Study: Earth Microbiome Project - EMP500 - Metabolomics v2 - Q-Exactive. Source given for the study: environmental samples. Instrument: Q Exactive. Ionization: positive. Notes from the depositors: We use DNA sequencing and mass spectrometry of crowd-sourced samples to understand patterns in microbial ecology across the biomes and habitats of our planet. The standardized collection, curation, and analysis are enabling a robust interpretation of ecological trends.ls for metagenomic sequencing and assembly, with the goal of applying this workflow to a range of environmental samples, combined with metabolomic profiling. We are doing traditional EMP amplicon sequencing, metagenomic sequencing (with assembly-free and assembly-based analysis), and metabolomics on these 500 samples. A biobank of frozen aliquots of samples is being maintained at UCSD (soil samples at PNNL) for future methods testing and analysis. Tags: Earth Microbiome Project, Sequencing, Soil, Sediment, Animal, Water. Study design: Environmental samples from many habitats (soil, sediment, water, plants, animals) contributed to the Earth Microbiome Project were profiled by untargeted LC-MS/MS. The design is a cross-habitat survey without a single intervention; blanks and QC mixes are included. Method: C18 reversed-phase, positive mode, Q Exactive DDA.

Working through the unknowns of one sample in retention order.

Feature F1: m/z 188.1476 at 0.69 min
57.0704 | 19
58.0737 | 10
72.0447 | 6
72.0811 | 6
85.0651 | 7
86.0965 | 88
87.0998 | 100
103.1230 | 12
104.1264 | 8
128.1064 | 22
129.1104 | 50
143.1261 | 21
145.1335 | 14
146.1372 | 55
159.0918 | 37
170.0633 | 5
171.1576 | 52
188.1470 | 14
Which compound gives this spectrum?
Composition C9H19N2O2+; not identified further. What was isolated is the M+1 isotope of that ion.

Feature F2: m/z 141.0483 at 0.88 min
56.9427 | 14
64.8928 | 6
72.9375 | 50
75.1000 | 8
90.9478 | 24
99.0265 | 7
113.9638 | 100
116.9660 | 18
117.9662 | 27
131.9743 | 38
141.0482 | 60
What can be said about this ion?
Best ion formula, uncertain: C6H9N2S+. Possibly formed in the source. Some main peaks are unassigned, so the spectrum may be mixed.

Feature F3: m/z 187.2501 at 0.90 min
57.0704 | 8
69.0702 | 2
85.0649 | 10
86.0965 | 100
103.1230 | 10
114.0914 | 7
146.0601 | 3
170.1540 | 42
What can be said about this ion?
No annotation.

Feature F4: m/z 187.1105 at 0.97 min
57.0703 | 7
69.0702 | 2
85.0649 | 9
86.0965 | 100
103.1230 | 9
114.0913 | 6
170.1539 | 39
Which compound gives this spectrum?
Fragments with one fitting formula: 85.0649 C5H9O+, 57.0703 C4H9+.

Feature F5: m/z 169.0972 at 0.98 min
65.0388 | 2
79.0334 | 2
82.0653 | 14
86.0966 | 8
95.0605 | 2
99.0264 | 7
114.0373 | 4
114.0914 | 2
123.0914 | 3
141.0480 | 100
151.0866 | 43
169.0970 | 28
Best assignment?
C8H13N2O2+; most likely C8H12N2O2 as [M+H]+. No structure assigned.

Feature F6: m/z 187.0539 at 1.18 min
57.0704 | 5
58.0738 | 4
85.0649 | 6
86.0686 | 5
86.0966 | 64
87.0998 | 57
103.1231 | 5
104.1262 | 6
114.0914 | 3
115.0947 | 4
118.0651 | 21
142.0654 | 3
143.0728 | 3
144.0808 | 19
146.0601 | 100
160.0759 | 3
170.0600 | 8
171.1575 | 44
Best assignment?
Composition C7H11N2O2S+; not identified further. A better scan would help confirm this. Some main peaks are unassigned, so the spectrum may be mixed.

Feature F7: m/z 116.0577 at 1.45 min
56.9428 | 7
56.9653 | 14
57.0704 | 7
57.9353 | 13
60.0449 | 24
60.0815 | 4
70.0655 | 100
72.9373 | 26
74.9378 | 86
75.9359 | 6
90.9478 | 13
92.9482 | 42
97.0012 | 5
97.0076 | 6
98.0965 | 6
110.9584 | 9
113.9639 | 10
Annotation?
Fragments with one fitting formula: 70.0655 C4H8N+, 60.0449 C2H6NO+.

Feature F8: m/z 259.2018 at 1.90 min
63.8838 | 17
84.0813 | 18 C5H10N+
86.0965 | 38 C5H12N+
98.0966 | 31 C6H12N+
114.0922 | 20 C6H12NO+
115.9281 | 17
158.1176 | 34 C8H16NO2+
197.9059 | 21
199.1806 | 52 C11H23N2O+ loss of C2H4O2
259.2009 | 100 precursor
Which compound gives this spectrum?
C13H27N2O3+; most likely C13H26N2O3 as [M+H]+. No structure assigned. Class: Carboxylic acids and derivatives. (p = 0.84)

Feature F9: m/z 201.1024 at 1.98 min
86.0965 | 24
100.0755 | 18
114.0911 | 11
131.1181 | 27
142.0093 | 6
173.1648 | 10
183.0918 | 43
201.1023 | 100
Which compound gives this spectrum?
C12H13N2O+; most likely C12H12N2O as [M+H]+. No structure assigned.

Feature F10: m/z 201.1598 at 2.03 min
53.0036 | 6
81.8986 | 7
86.0964 | 28 C5H12N+
94.0493 | 9
100.0757 | 100 C5H10NO+
114.0915 | 9 C6H12NO+ loss of C4H9NO
131.1082 | 7
131.1177 | 38 C6H15N2O+ loss of C4H6O
156.1387 | 11 C9H18NO+ loss of CH3NO
173.1289 | 12 C8H17N2O2+ loss of C2H4
173.1654 | 9 C9H21N2O+ loss of CO
183.0925 | 37
201.1577 | 11 precursor
Which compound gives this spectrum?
C10H21N2O2+; most likely C10H20N2O2 as [M+H]+. No structure assigned. (p = 0.83)

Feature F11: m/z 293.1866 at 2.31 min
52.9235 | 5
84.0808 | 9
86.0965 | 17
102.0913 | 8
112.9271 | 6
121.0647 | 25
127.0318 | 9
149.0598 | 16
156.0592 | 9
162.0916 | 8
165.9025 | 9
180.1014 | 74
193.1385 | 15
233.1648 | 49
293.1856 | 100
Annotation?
Ranked ion formulas (unconfirmed): C16H25N2O3+, score 0.54. If right, neutral C16H24N2O3, [M+H]+. If C16H25N2O3+: main product ions: 233.1648 C14H21N2O+, 180.1014 C10H14NO2+, 162.0916 C10H12NO+, 149.0598 C9H9O2+, 121.0647 C8H9O+, 102.0913 C5H12NO+, 86.0965 C5H12N+, 84.0808 C5H10N+. Neutral losses: C2H4O2 to 233.1648.

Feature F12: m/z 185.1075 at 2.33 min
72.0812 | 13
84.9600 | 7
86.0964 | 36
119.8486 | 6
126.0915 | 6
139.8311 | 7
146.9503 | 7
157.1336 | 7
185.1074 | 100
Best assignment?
Best ion formula, uncertain: C12H13N2+.

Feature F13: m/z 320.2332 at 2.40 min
59.0496 | 4
75.9859 | 4
84.0810 | 4
86.0966 | 16 C5H12N+
100.0758 | 48 C5H10NO+
105.0698 | 8 C8H9+
116.0706 | 7 C5H10NO2+
131.1182 | 4 C6H15N2O+
133.0650 | 9 C9H9O+
176.1073 | 7 C11H14NO+
177.1015 | 5 C10H13N2O+
190.1228 | 100 C12H16NO+
221.1649 | 5 C13H21N2O+ loss of C5H9NO
320.2332 | 53 precursor
Identity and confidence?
Best ion formula, uncertain: C18H30N3O2+. (p = 0.62)

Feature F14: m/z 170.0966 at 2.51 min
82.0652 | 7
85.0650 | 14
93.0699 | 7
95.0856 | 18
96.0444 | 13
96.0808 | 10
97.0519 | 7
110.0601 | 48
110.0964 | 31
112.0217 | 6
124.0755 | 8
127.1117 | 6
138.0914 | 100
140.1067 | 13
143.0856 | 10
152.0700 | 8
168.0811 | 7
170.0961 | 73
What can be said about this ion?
Best ion formula, uncertain: C12H12N+. Some main peaks are unassigned, so the spectrum may be mixed.

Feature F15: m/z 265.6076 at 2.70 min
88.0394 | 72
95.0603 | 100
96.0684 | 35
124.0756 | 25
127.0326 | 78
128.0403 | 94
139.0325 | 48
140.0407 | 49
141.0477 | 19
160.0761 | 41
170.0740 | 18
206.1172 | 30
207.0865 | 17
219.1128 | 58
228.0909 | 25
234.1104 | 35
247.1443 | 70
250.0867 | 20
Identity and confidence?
Unassigned.
